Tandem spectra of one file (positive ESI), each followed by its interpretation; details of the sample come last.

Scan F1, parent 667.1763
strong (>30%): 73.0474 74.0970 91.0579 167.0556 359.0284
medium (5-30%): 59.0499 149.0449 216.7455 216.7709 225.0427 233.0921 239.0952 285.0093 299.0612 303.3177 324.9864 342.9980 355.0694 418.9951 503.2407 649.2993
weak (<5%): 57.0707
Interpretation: Likely siloxane background ion. Observed at 889 s.

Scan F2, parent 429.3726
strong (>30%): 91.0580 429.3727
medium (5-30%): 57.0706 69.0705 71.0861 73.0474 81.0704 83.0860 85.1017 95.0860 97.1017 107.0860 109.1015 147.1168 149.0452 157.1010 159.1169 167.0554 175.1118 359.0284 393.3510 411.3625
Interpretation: Likely formula C29H48O2 ([M+H]+, ion C29H49O2+). Likely class: Steroids and steroid derivatives. Observed at 891 s.
Annotated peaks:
  429.3727 C29H49O2+ precursor
  411.3625 C29H47O+
  175.1118 C12H15O+
  159.1169 C12H15+
  157.1010 C12H13+
  147.1168 C11H15+
  109.1015 C8H13+
  107.0860 C8H11+
  97.1017 C7H13+
  95.0860 C7H11+
  85.1017 C6H13+
  83.0860 C6H11+
  81.0704 C6H9+
  71.0861 C5H11+
  69.0705 C5H9+
  57.0706 C4H9+
Candidates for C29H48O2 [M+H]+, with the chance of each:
  CCC(CCC(C)C1CCC2C3C(=O)C=C4CC(O)CCC4(C)C3CCC12C)C(C)C 0.35
  CCC(CCC(C)C1CCC2C3C(C=O)=C4CC(O)CCC4(C)C3CCC12C)C(C)C 0.06
  1alpha-Hydroxyvitamin D5, C=C1C(=CC=C2CCCC3(C)C2CCC3C(C)CCC(CC)C(C)C)CC(O)CC1O 0.03
  Stigmastane-3,6-dione, CCC(CCC(C)C1CCC2C3CC(=O)C4CC(=O)CCC4(C)C3CCC12C)C(C)C 0.03
  something else 0.53

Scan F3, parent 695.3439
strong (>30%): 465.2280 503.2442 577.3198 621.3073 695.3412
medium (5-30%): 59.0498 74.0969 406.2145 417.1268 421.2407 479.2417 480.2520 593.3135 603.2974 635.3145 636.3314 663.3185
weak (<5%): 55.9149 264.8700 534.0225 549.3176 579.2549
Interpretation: Precursor loses CH4O to 663.3185. Low-mass fragments fit 74.0969 C4H12N+, 59.0498 C3H7O+. Observed at 890 s.

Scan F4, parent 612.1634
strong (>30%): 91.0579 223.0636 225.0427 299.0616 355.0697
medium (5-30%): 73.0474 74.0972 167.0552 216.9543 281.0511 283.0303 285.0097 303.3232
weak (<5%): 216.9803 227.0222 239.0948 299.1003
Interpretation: Likely siloxane background ion. Observed at 889 s.

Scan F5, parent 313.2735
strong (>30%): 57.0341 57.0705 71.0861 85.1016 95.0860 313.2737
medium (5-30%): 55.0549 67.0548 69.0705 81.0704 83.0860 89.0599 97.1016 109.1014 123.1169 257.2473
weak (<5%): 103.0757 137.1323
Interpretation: A weak lead: MG 16:0, C19H38O4, [M+H-H2O]+. Observed at 884 s.
Annotated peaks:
  313.2737 C19H37O3+ precursor
  257.2473 C16H33O2+
  137.1323 C10H17+
  123.1169 C9H15+
  109.1014 C8H13+
  103.0757 C5H11O2+
  97.1016 C7H13+
  95.0860 C7H11+
  85.1016 C6H13+
  83.0860 C6H11+
  81.0704 C6H9+
  71.0861 C5H11+
  69.0705 C5H9+
  67.0548 C5H7+
  57.0705 C4H9+
  57.0341 C3H5O+
  55.0549 C4H7+

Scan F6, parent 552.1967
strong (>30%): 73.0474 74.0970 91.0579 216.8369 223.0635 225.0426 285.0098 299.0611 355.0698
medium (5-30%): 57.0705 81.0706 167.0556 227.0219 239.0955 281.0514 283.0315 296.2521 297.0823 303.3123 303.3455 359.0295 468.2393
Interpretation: Likely siloxane background ion. Observed at 885 s.

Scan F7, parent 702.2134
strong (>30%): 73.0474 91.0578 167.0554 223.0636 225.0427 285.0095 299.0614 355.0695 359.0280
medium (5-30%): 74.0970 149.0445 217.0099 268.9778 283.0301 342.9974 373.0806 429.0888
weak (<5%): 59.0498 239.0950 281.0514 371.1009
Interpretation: Likely siloxane background ion. Observed at 885 s.

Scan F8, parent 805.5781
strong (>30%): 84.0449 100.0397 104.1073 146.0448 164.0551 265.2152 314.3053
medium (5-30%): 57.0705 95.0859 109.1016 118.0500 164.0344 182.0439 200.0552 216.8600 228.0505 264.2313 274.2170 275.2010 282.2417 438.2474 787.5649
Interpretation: Low-mass fragments fit 118.0500 C4H8NO3+, 109.1016 C8H13+, 104.1073 C5H14NO+, 100.0397 C4H6NO2+, 95.0859 C7H11+, 84.0449 C4H6NO+. Possible markers: 104.1073 (choline), 84.0449 (glutamate or glutamine fragment). Observed at 887 s.

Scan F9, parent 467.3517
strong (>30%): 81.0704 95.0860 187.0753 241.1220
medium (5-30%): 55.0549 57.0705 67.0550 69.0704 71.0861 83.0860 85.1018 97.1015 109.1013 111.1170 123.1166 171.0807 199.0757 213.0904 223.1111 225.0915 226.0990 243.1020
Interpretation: Likely formula C31H46O3 ([M+H]+, ion C31H47O3+). Observed at 887 s.
Annotated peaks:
  243.1020 C15H15O3+
  241.1220 C16H17O2+
  225.0915 C15H13O2+
  199.0757 C13H11O2+
  187.0753 C12H11O2+
  171.0807 C12H11O+
  123.1166 C9H15+
  111.1170 C8H15+
  109.1013 C8H13+
  97.1015 C7H13+
  95.0860 C7H11+
  85.1018 C6H13+
  83.0860 C6H11+
  81.0704 C6H9+
  71.0861 C5H11+
  69.0704 C5H9+
  67.0550 C5H7+
  57.0705 C4H9+
  55.0549 C4H7+
Candidates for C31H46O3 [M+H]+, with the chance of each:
  Phytonadione epoxide, (E,2S,3R)-, CC(=CCC12OC1(C)C(=O)c1ccccc1C2=O)CCCC(C)CCCC(C)CCCC(C)C 0.18
  omega-hydroxyphylloquinone, CC(=CCC1=C(C)C(=O)c2ccccc2C1=O)CCCC(C)CCCC(C)CCCC(C)CO 0.09
  CC(=CCC1=C(C)C(=O)c2ccccc2C1=O)CC(O)CC(C)CCCC(C)CCCC(C)C 0.06
  something else 0.67

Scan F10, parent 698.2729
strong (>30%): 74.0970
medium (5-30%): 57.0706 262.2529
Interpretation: Low-mass fragments fit 74.0970 C4H12N+. Tentative formulas, best first: C25H48NO21+ (score 0.08, explains 68%). Observed at 888 s.

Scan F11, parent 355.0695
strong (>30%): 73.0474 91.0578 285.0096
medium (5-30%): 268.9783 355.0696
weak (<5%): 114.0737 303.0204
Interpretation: Likely siloxane background ion. Observed at 886 s.

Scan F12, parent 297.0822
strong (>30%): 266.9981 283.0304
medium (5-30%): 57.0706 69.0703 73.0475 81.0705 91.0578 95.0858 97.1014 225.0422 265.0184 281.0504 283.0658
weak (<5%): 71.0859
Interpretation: Low-mass fragments fit 95.0858 C7H11+, 81.0705 C6H9+, 69.0703 C5H9+. Observed at 887 s.

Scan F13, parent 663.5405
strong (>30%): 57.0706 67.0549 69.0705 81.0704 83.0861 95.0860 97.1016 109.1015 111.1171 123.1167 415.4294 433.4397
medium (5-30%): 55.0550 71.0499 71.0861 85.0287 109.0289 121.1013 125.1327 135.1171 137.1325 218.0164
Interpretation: Ion formula probably C37H75O9+. Observed at 888 s.
Annotated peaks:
  137.1325 C10H17+
  135.1171 C10H15+
  125.1327 C9H17+
  123.1167 C9H15+
  121.1013 C9H13+
  111.1171 C8H15+
  109.1015 C8H13+
  109.0289 C6H5O2+
  97.1016 C7H13+
  95.0860 C7H11+
  85.0287 C4H5O2+
  83.0861 C6H11+
  81.0704 C6H9+
  71.0861 C5H11+
  71.0499 C4H7O+
  69.0705 C5H9+
  67.0549 C5H7+
  57.0706 C4H9+
  55.0550 C4H7+

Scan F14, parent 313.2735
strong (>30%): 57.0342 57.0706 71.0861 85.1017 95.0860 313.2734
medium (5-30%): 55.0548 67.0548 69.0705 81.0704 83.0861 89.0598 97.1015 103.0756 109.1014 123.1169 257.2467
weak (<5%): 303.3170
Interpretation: A weak lead: MG 16:0, C19H38O4, [M+H-H2O]+. Observed at 889 s.
Annotated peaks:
  313.2734 C19H37O3+ precursor
  123.1169 C9H15+
  109.1014 C8H13+
  103.0756 C5H11O2+
  97.1015 C7H13+
  95.0860 C7H11+
  85.1017 C6H13+
  83.0861 C6H11+
  81.0704 C6H9+
  71.0861 C5H11+
  69.0705 C5H9+
  67.0548 C5H7+
  57.0706 C4H9+
  57.0342 C3H5O+
  55.0548 C4H7+

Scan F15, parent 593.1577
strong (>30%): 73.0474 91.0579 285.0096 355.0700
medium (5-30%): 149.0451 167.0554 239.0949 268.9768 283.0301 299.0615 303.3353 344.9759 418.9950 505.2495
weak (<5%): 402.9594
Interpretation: Likely siloxane background ion. Observed at 891 s.

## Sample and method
Organism or sample type: Rivularia sp.
Mass spectrometer: Q Exactive HF
Run details: material: cyanobacterial biofilm crude extract
Title: Native Metabolomics - Chymotrypsin Binding Validation Experiments
Keywords: Native Metabolomics, Protease Binder, Protein-Metabolite Interaction
Accession: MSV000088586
